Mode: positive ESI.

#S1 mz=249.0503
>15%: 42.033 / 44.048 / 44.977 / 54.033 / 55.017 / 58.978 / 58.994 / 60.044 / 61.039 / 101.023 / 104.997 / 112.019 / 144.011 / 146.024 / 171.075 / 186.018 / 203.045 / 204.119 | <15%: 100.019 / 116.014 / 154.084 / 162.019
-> Tentative composition C8H13N2O5S+. A better scan would help confirm this. Observed at 176 s. CE 20.
Peak formulas, by exact mass: 203.045 C7H11N2O3S+ loss of CH2O2 | 171.075 C7H11N2O3+ loss of CH2O2S | 154.084 C8H12NO2+ loss of HNO3S | 144.011 C5H6NO2S+ | 101.023 C4H5O3+ | 60.044 C2H6NO+ | 58.994 C2H3S+ | 55.017 C3H3O+ | 54.033 C3H4N+ | 44.977 CHS+ | 44.048 C2H6N+ | 42.033 C2H4N+

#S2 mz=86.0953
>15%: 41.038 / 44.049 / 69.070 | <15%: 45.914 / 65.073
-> C5H12N+; most likely C5H11N as [M+H]+. No structure assigned. Observed at 174 s. CE 20.
Ranked candidates for C5H11N [M+H]+: Piperidine, C1CCNCC1: 0.16 | 2-Methylpyrrolidine, CC1CCCN1: 0.08 | something else: 0.76
Peak formulas, by exact mass: 69.070 C5H9+ loss of NH3 | 44.049 C2H6N+ loss of C3H6 | 41.038 C3H5+ loss of C2H7N

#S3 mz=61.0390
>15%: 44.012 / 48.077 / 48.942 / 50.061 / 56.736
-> Tentative composition CH5N2O+. Observed at 180 s. CE 20.
Ranked candidates for CH4N2O [M+H]+: Urea, NC(N)=O: 0.41 | Formylhydrazine, NNC=O: 0.04 | something else: 0.55
Peak formulas, by exact mass: 44.012 CH2NO+ loss of NH3

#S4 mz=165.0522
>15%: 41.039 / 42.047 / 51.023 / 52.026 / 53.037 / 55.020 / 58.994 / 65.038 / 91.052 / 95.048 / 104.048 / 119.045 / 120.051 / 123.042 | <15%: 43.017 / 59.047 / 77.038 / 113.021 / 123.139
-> Tentative composition C9H9O3+. Observed at 181 s. CE 20.
Peak formulas, by exact mass: 123.042 C7H7O2+ loss of C2H2O | 95.048 C6H7O+ loss of C3H2O2 | 91.052 C7H7+ loss of C2H2O3 | 77.038 C6H5+ loss of C3H4O3 | 65.038 C5H5+ | 53.037 C4H5+ | 51.023 C4H3+ | 43.017 C2H3O+ | 41.039 C3H5+

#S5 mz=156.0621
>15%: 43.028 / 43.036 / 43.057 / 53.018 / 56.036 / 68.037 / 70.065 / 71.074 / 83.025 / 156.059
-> Low-mass fragments fit 70.065 C4H8N+. Commonly read as 70.065 (proline immonium), though other structures fit. Observed at 177 s. CE 20.

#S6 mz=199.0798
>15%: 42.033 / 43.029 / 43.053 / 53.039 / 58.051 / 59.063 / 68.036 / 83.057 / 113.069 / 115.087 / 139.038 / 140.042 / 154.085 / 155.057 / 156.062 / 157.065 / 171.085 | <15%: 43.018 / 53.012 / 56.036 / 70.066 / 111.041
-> C7H11N4O3+; most likely C7H10N4O3 as [M+H]+. No structure assigned. A better scan would help confirm this. Observed at 177 s. CE 20.
Peak formulas, by exact mass: 171.085 C6H11N4O2+ loss of CO | 115.087 C5H11N2O+ loss of C2N2O2 | 113.069 C5H9N2O+ loss of C2H2N2O2 | 70.066 C4H8N+ | 53.039 C4H5+ | 53.012 C2HN2+ | 43.053 C3H7+ | 43.018 C2H3O+ | 42.033 C2H4N+

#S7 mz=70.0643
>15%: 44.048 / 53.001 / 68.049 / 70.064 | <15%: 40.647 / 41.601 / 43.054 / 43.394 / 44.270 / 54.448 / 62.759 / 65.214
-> Ion formula C4H8N+; adduct and structure open. May be an in-source fragment. Observed at 180 s. CE 20.

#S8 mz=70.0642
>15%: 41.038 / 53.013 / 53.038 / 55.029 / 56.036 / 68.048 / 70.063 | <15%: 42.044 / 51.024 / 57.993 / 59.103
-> Ion formula C4H8N+; adduct and structure open. A better scan would help confirm this. Some main peaks are unassigned, so the spectrum may be mixed. Observed at 181 s. CE 20.

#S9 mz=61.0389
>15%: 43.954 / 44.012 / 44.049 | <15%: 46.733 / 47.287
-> Tentative composition CH5N2O+. Observed at 174 s. CE 20.

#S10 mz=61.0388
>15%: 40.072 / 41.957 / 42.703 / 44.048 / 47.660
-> Tentative composition CH5N2O+. A better scan would help confirm this. Some main peaks are unassigned, so the spectrum may be mixed. Observed at 173 s. CE 20.

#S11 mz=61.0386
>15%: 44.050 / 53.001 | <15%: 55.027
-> Tentative composition CH5N2O+. A better scan would help confirm this. Some main peaks are unassigned, so the spectrum may be mixed. Observed at 176 s. CE 20.

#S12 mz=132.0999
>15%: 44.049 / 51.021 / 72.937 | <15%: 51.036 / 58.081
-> Tentative composition C6H14NO2+. Observed at 178 s. CE 20.
Ranked candidates for C6H13NO2 [M+H]+: Leucine, CC(C)CC(N)C(=O)O: 0.14 | something else: 0.86
Peak formulas, by exact mass: 51.021 C4H3+ loss of C2H11NO2 | 44.049 C2H6N+ loss of C4H8O2

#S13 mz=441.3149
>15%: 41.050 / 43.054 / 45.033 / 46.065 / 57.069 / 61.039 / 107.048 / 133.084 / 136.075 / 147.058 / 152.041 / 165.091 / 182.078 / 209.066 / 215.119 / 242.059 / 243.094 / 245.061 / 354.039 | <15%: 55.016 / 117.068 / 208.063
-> Low-mass fragments fit 57.069 C4H9+, 46.065 C2H8N+, 45.033 C2H5O+, 43.054 C3H7+. Observed at 176 s. CE 20.

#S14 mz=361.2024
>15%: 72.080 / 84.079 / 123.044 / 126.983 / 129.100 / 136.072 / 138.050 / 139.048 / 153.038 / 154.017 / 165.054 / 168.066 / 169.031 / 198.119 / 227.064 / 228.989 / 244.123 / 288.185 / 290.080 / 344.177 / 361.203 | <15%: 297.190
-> Tentative composition C15H29N4O6+. This spectrum alone may not be enough to confirm it. Observed at 179 s. CE 20.
Ranked candidates for C15H28N4O6 [M+H]+: Leu-Gln-Thr, CC(C)CC(N)C(=O)NC(CCC(N)=O)C(=O)NC(C(=O)O)C(C)O: 0.18 | Leu-Thr-Gln, CC(C)CC(N)C(=O)NC(C(=O)NC(CCC(N)=O)C(=O)O)C(C)O: 0.03 | Ile-Gln-Thr, CCC(C)C(N)C(=O)NC(CCC(N)=O)C(=O)NC(C(=O)O)C(C)O: 0.03 | something else: 0.76
Peak formulas, by exact mass: 361.203 precursor | 344.177 C15H26N3O6+ loss of NH3 | 297.190 C14H25N4O3+ loss of CH2O2 + H2O | 168.066 C8H10NO3+ | 165.054 C9H9O3+ | 136.072 C3H10N3O3+ | 129.100 C6H13N2O+ | 123.044 C7H7O2+ | 84.079 C5H10N+ | 72.080 C4H10N+

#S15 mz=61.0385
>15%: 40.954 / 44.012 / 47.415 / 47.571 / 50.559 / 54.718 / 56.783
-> Tentative composition CH5N2O+. A better scan would help confirm this. Observed at 175 s. CE 20.
Ranked candidates for CH4N2O [M+H]+: Urea, NC(N)=O: 0.15 | Formylhydrazine, NNC=O: 0.03 | something else: 0.82
Peak formulas, by exact mass: 44.012 CH2NO+ loss of NH3

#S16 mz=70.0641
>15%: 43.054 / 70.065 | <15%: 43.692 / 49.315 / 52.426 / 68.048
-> Ion formula C4H8N+; adduct and structure open. A better scan would help confirm this. Observed at 180 s. CE 20.

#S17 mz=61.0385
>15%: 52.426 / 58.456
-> Tentative composition CH5N2O+. A better scan would help confirm this. Observed at 180 s. CE 20.

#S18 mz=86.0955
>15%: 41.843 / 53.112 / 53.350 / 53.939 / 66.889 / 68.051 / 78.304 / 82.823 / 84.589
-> Tentative composition C5H12N+. Some main peaks are unassigned, so the spectrum may be mixed. Observed at 175 s. CE 20.

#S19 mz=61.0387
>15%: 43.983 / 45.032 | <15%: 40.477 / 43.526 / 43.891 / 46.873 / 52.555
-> Tentative composition CH5N2O+. A better scan would help confirm this. Some main peaks are unassigned, so the spectrum may be mixed. Observed at 181 s. CE 20.

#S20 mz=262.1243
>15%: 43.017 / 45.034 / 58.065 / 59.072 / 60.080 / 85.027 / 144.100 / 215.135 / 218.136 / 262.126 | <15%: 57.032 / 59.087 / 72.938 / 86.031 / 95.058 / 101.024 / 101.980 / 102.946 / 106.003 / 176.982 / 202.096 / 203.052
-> Tentatively the lipid CAR 4:1;O2 (C11H19NO6, [M+H]+). A better scan would help confirm this. Observed at 174 s. CE 20.
Peak formulas, by exact mass: 262.126 precursor | 218.136 C10H20NO4+ loss of CO2 | 203.052 C8H11O6+ loss of C3H9N | 144.100 C7H14NO2+ | 101.980 C2NO4+ | 101.024 C4H5O3+ | 85.027 C4H5O2+ | 60.080 C3H10N+ | 59.087 C4H11+ | 58.065 C3H8N+ | 57.032 C3H5O+ | 45.034 C2H5O+ | 43.017 C2H3O+

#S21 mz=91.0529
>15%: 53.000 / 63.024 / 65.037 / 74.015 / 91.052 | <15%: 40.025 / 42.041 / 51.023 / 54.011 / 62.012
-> Formula candidates: C7H7+ (52% of fragment height). Under C7H7+: peaks explained: 65.037 C5H5+, 63.024 C5H3+, 51.023 C4H3+. Observed at 182 s. CE 20.

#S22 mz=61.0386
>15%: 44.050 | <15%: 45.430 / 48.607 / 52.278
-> Tentative composition CH5N2O+. A better scan would help confirm this. Some main peaks are unassigned, so the spectrum may be mixed. Observed at 178 s. CE 20.

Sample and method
Source: Homo sapiens
Instrument: Bruker TIMS tof MS
Preparation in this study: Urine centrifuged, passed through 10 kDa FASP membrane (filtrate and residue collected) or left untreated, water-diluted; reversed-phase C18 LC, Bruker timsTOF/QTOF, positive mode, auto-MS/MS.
Extract: untreated raw urine
Material: urine
Sample: chromatography: Reversed phase; Bruker Intensity Solo 1.8 C18-2 (2.1 × 100 mm 1.8 μm 90 Å); factor: Metabolite peak Area
Data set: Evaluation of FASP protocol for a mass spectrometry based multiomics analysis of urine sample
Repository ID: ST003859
